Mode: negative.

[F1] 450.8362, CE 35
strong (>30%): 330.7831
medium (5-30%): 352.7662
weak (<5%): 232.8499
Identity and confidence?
Likely inorganic or metal-containing ion. Confidence 0.65.

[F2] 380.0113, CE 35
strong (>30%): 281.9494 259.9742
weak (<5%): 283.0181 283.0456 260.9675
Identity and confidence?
Likely inorganic or metal-containing ion. Confidence 0.65.

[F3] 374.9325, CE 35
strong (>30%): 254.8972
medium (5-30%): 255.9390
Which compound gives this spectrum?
Likely inorganic or metal-containing ion. A better scan would help confirm this. Confidence 0.78.

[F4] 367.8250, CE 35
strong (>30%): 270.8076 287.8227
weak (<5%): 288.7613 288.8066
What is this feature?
Likely inorganic or metal-containing ion. Confidence 0.65.

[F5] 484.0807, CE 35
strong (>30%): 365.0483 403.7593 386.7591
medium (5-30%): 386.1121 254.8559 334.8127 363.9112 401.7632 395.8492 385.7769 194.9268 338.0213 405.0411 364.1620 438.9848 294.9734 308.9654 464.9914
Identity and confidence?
Likely inorganic or metal-containing ion. Confidence 0.80.

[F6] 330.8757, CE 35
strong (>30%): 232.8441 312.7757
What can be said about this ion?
Likely inorganic or metal-containing ion. A better scan would help confirm this. Confidence 0.78.

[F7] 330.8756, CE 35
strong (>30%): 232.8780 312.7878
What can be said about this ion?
Likely inorganic or metal-containing ion. A better scan would help confirm this. Confidence 0.78.

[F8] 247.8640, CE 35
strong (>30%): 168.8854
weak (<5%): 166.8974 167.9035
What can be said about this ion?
Likely inorganic or metal-containing ion. Confidence 0.65.

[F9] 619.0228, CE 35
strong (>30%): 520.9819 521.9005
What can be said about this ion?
Likely inorganic or metal-containing ion. Confidence 0.65.

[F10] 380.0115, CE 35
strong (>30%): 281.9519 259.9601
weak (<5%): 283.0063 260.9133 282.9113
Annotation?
Likely inorganic or metal-containing ion. Confidence 0.65.

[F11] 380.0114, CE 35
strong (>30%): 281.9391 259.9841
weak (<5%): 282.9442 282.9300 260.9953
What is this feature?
Likely inorganic or metal-containing ion. Confidence 0.65.

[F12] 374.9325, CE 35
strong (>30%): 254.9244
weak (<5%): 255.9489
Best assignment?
Likely inorganic or metal-containing ion. Confidence 0.65.

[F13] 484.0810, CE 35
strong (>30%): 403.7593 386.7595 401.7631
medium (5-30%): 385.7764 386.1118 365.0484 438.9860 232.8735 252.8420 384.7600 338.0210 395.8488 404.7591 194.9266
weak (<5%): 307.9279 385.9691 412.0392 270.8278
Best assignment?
Likely inorganic or metal-containing ion. Confidence 0.80.

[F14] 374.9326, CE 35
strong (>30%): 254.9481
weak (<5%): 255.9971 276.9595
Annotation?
Likely inorganic or metal-containing ion. Confidence 0.65.

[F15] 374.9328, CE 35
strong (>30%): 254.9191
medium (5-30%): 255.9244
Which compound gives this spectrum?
Likely inorganic or metal-containing ion. A better scan would help confirm this. Confidence 0.78.
